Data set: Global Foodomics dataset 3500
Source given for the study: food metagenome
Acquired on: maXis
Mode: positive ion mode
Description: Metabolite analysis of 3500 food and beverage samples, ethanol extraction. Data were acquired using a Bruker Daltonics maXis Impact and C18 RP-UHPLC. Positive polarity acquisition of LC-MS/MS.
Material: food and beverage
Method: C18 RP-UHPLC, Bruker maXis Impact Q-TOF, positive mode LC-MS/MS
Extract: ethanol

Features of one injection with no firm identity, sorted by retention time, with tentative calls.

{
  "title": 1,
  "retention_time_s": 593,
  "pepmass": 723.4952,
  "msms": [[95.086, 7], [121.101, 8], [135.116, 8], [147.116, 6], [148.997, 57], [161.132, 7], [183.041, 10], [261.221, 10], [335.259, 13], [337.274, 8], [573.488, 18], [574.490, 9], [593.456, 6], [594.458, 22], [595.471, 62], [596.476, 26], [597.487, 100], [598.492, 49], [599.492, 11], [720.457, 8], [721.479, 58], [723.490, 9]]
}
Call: Tentatively CCCCCC=CCC=CCCCCCCCC(=O)OCC(COP(=O)(O)OCC)OC(=O)CCCCCCCCCCCCCCC or a related isomer (C39H73O8P, [M+Na]+). Class: Glycerophospholipids. Another ion of the same compound would help confirm this.
Peak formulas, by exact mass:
- 95.086 C7H11+
- 121.101 C9H13+
- 148.997 C2H7NaO4P+
- 161.132 C12H17+
- 261.221 C18H29O+
- 335.259 C21H35O3+
- 337.274 C21H37O3+
- 573.488 C37H65O4+
- 723.490 C39H73NaO8P+ (precursor)

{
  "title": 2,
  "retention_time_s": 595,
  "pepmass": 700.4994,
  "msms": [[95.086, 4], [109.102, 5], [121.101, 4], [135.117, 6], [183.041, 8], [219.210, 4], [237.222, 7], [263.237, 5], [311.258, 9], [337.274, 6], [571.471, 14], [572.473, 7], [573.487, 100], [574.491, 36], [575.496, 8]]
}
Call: Tentatively CCCCCC=CCCCCCCCC(=O)OCC(COP(=O)(O)OCC)OC(=O)CCCCCCCC=CCC=CCCCCCC or a related isomer (C39H71O8P, [M+H]+). Class: Glycerophospholipids. What was isolated is the M+1 isotope of that ion.

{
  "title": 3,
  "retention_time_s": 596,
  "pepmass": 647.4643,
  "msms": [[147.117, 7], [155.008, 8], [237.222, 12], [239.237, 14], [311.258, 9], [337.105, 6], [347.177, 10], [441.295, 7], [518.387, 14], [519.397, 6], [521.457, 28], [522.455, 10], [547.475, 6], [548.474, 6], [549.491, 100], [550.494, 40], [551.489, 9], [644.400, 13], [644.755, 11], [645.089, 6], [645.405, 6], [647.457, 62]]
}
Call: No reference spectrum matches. No confident formula. Fragments with one fitting formula: 147.117 C11H15+.

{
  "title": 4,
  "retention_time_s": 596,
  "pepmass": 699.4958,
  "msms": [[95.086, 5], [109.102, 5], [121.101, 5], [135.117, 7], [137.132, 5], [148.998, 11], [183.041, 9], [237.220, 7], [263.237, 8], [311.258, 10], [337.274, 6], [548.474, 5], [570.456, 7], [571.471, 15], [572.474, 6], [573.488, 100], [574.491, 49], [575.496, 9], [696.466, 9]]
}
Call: Ion C39H72O8P+, likely [M+H]+ of C39H71O8P; structure open. Class: Glycerophospholipids.
Chance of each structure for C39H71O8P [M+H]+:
- CCCCCC=CCC=CCCCCCCCC(=O)OC(COC(=O)CCCCCCCC=CCCCCCC)COP(=O)(O)OCC, p=0.30
- CCC=CCC=CCC=CCCCCCCCCCC(=O)OC(COC(=O)CCCCCCCCCCCCC)COP(=O)(O)OCC, p=0.04
- CCCC=CCC=CCCCCCCCC(=O)OC(COC(=O)CCCCCCCC=CCCCCCCCC)COP(=O)(O)OCC, p=0.03
- not listed, p=0.63
Peak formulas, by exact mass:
- 95.086 C7H11+
- 109.102 C8H13+
- 121.101 C9H13+
- 135.117 C10H15+
- 137.132 C10H17+
- 183.041 C5H12O5P+
- 263.237 C18H31O+
- 311.258 C19H35O3+
- 337.274 C21H37O3+
- 571.471 C37H63O4+
- 573.488 C37H65O4+

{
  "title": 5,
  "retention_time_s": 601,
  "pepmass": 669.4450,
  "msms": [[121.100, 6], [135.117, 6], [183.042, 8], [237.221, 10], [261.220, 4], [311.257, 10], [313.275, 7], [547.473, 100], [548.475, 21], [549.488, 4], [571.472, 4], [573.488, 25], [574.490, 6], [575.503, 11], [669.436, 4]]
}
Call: Best ion formula, uncertain: C35H67NaO8P+. Another ion of the same compound would help confirm this.

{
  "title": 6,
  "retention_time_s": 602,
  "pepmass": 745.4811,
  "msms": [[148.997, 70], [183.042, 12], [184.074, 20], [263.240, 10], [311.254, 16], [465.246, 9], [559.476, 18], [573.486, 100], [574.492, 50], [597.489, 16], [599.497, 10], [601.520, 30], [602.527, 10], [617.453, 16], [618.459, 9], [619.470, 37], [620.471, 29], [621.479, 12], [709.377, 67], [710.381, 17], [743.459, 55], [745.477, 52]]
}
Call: Ion C41H71NaO8P+, likely [M+Na]+ of C41H71O8P; structure open.
Chance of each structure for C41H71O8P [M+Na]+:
- CCC=CCC=CCC=CCCCCCCCC(=O)OC(COC(=O)CCCCCCCC=CCC=CCCCCC)COP(=O)(O)OCC, p=0.30
- CCC=CCC=CCC=CCCCCCCCCCC(=O)OC(COC(=O)CCCCCCCC=CCC=CCCC)COP(=O)(O)OCC, p=0.03
- not listed, p=0.67
Peak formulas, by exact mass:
- 148.997 C2H7NaO4P+
- 184.074 C9H12O4+•
- 597.489 C39H65O4+
- 745.477 C41H71NaO8P+ (precursor)

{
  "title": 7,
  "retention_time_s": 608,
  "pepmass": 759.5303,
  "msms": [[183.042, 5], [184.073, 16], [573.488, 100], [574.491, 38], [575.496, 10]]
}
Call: Best ion formula, uncertain: C43H77NaO7P+. Another ion of the same compound would help confirm this.
Peak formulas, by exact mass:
- 184.073 C9H12O4+•

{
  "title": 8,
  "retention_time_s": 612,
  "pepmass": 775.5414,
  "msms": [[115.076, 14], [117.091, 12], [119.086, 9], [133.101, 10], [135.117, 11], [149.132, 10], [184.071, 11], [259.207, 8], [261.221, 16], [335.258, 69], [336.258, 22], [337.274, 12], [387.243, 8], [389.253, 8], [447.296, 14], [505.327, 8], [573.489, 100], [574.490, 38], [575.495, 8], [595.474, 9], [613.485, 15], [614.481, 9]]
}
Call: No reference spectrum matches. No confident formula. Fragments with one fitting formula: 149.132 C11H17+, 135.117 C10H15+, 133.101 C10H13+, 119.086 C9H11+.

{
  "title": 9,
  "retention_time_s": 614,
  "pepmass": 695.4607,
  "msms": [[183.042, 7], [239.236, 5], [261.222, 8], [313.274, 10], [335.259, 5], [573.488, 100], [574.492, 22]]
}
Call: Ion C37H69NaO8P+, likely [M+Na]+ of C37H69O8P; structure open. This scan alone may not settle the call.
Peak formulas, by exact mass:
- 239.236 C16H31O+
- 261.222 C18H29O+
- 313.274 C19H37O3+
- 335.259 C21H35O3+
- 573.488 C35H66NaO4+

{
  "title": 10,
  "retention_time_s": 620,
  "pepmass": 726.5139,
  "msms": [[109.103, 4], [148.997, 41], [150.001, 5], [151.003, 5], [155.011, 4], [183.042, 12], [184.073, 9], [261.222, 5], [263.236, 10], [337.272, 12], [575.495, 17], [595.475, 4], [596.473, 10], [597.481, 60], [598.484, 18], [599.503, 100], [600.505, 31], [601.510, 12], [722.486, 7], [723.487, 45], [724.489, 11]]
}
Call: Tentatively CCC=CCC=CCC=CCCCCCC(=O)OC(COC(=O)CCCCCCCCCC=CCCCCCCCC)COP(=O)(O)OCC or a related isomer (C41H73O8P, [M+H]+). What was isolated is the M+1 isotope of that ion.

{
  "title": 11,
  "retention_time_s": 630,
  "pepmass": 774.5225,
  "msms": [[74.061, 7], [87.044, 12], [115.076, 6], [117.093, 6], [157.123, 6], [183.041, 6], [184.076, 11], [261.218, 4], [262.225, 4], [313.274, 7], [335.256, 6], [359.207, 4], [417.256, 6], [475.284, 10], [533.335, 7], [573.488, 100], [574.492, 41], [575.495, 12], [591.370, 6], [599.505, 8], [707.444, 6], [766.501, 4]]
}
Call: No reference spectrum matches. No confident formula. Fragments with one fitting formula: 157.123 C9H17O2+, 87.044 C4H7O2+, 74.061 C3H8NO+.

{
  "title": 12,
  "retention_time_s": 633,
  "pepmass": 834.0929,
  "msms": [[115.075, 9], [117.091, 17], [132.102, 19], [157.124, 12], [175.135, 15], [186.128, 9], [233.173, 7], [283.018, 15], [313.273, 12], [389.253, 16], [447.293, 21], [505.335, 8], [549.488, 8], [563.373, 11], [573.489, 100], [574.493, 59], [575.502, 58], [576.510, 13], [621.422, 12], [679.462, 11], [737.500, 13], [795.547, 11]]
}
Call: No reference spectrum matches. No confident formula. Fragments with one fitting formula: 132.102 C6H14NO2+, 117.091 C6H13O2+, 115.075 C6H11O2+.

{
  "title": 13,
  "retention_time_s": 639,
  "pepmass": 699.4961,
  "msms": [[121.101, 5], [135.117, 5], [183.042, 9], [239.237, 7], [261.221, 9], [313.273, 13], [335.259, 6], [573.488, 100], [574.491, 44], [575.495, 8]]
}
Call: Tentatively CCC=CCC=CCC=CCCCCCCCC(=O)OC(COC(=O)CCCCCCCCCCCCCCC)COP(=O)(O)OCC or a related isomer (C39H71O8P, [M+H]+). Class: Glycerophospholipids.
Chance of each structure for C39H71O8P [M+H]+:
- CCC=CCC=CCC=CCCCCCCCC(=O)OC(COC(=O)CCCCCCCCCCCCCCC)COP(=O)(O)OCC, p=0.68
- CCC=CCC=CCC=CCCCCCCCC(=O)OCC(COP(=O)(O)OCC)OC(=O)CCCCCCCCCCCCCCC (in silico), p=0.04
- not listed, p=0.28
Peak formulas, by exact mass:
- 121.101 C9H13+
- 135.117 C10H15+
- 183.042 C5H12O5P+
- 239.237 C16H31O+
- 261.221 C18H29O+
- 313.273 C19H37O3+
- 335.259 C21H35O3+
- 573.488 C37H65O4+

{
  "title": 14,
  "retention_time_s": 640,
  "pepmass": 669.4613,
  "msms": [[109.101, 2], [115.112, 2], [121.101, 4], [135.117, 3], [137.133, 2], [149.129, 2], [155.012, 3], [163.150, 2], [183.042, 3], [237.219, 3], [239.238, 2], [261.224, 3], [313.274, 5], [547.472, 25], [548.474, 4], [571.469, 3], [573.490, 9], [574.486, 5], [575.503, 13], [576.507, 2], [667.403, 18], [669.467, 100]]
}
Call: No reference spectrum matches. No confident formula. Fragments with one fitting formula: 135.117 C10H15+, 121.101 C9H13+, 115.112 C7H15O+.

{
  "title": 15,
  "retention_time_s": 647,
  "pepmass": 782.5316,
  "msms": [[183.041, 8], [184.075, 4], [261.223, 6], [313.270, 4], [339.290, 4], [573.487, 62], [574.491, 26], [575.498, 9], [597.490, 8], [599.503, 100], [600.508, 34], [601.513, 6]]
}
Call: Best ion formula, uncertain: C43H77NO9P+. Class: Glycerophospholipids.
Peak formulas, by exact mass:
- 184.075 C12H10NO+
- 261.223 C18H29O+
- 339.290 C21H39O3+
- 573.487 C37H65O4+
- 597.490 C39H65O4+
- 599.503 C39H67O4+

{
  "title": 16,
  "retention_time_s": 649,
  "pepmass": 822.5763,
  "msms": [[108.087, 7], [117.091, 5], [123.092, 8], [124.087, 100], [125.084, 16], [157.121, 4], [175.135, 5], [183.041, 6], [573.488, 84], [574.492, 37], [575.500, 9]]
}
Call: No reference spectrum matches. No confident formula. Fragments with one fitting formula: 124.087 C6H10N3+, 123.092 C7H11N2+.

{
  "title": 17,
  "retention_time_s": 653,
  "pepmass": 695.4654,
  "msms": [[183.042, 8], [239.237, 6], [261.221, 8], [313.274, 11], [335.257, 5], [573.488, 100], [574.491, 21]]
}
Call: Likely CCCCCCC=CCCCCCCCC(=O)OCC(COP(=O)(O)OCC)OC(=O)CCCCCCCC=CCCCCCC or a close isomer (C37H69O8P, [M+Na]+). Another ion of the same compound would help confirm this.
Peak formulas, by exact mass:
- 239.237 C16H31O+
- 261.221 C18H29O+
- 313.274 C19H37O3+
- 335.257 C21H35O3+
- 573.488 C35H66NaO4+

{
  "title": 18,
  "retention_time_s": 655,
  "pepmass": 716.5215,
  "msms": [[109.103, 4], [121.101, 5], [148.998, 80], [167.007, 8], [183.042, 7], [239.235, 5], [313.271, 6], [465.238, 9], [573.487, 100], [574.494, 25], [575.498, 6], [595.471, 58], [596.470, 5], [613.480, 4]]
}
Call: Tentatively CCC=CCC=CCC=CCCCCCCCC(=O)OC(COC(=O)CCCCCCCCCCCCCCC)COP(=O)(O)OCC or a related isomer (C39H71O8P, [M+NH4]+).
Chance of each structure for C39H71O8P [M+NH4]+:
- CCC=CCC=CCC=CCCCCCCCC(=O)OC(COC(=O)CCCCCCCCCCCCCCC)COP(=O)(O)OCC, p=0.66
- not listed, p=0.34
Peak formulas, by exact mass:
- 121.101 C9H13+
- 183.042 C5H12O5P+
- 573.487 C37H65O4+
- 574.494 C37H66O4+•
- 595.471 C32H68O7P+
- 596.470 C38H62NO4+
- 613.480 C32H70O8P+

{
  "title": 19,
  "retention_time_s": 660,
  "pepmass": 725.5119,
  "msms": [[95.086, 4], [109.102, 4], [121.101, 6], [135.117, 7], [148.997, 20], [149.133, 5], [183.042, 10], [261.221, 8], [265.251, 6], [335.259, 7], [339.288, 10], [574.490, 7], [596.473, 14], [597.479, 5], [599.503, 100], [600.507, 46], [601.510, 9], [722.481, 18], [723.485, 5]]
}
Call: Ion C41H74O8P+, likely [M+H]+ of C41H73O8P; structure open.
Chance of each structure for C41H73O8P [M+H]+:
- CCCCCC=CCC=CCCCCCCCC(=O)OCC(COP(=O)(O)OCC)OC(=O)CCCCCCCC=CCC=CCCCCC, p=0.30
- CCC=CCC=CCC=CCCCCCCCCCC(=O)OC(COC(=O)CCCCCCCC=CCCCCCC)COP(=O)(O)OCC, p=0.09
- not listed, p=0.61
Peak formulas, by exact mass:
- 95.086 C7H11+
- 121.101 C9H13+
- 135.117 C10H15+
- 149.133 C11H17+
- 183.042 C5H12O5P+
- 261.221 C18H29O+
- 335.259 C21H35O3+
- 339.288 C21H39O3+
- 599.503 C39H67O4+

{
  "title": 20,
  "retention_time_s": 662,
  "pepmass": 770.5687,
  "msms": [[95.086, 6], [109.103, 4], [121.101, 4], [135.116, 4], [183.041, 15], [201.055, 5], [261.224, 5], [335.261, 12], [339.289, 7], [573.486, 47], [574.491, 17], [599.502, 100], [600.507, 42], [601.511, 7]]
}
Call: Best ion formula, uncertain: C43H81NO8P+.
Peak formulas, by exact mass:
- 95.086 C7H11+
- 121.101 C9H13+
- 135.116 C10H15+
- 183.041 C5H12O5P+
- 201.055 C12H9O3+
- 335.261 C24H33N+•
- 339.289 C21H39O3+
- 573.486 C37H65O4+
- 599.502 C39H67O4+

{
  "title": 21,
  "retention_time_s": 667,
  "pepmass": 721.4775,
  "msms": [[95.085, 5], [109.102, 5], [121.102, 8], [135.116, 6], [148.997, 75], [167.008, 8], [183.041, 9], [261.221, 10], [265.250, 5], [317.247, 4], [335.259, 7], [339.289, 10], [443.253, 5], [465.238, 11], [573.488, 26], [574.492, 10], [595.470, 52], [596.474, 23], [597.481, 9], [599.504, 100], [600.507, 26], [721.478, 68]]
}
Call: Ion C39H71NaO8P+, likely [M+Na]+ of C39H71O8P; structure open. Class: Glycerophospholipids.
Chance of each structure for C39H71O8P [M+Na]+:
- CCC=CCC=CCC=CCCCCCCCC(=O)OC(COC(=O)CCCCCCCCCCCCCCC)COP(=O)(O)OCC, p=0.30
- CCCCCC=CCCCCCCCC(=O)OCC(COP(=O)(O)OCC)OC(=O)CCCCCCCC=CCC=CCCCCCC, p=0.05
- CCC=CCC=CCC=CCCCCCCCCCC(=O)OC(COC(=O)CCCCCCCCCCCCC)COP(=O)(O)OCC, p=0.04
- not listed, p=0.61
Peak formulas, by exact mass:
- 95.085 C7H11+
- 109.102 C8H13+
- 121.102 C9H13+
- 135.116 C10H15+
- 148.997 C2H7NaO4P+
- 167.008 C2H9NaO5P+
- 261.221 C18H29O+
- 265.250 C16H34NaO+
- 335.259 C21H35O3+
- 339.289 C21H39O3+
- 443.253 C21H41NaO6P+
- 465.238 C23H39NaO6P+
- 573.488 C37H65O4+
- 599.504 C37H68NaO4+
- 721.478 C39H71NaO8P+ (precursor)

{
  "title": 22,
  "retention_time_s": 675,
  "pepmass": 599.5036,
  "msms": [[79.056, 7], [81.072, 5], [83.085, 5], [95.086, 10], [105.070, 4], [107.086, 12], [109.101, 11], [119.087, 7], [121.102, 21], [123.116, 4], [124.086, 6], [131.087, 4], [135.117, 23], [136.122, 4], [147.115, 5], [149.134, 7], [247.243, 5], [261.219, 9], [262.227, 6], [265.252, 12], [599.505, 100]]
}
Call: Best ion formula, uncertain: C39H67O4+.
Peak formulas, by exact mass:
- 83.085 C6H11+
- 95.086 C7H11+
- 105.070 C8H9+
- 107.086 C8H11+
- 109.101 C8H13+
- 121.102 C9H13+
- 123.116 C9H15+
- 135.117 C10H15+
- 247.243 C18H31+
- 265.252 C18H33O+
- 599.505 C39H67O4+ (precursor)
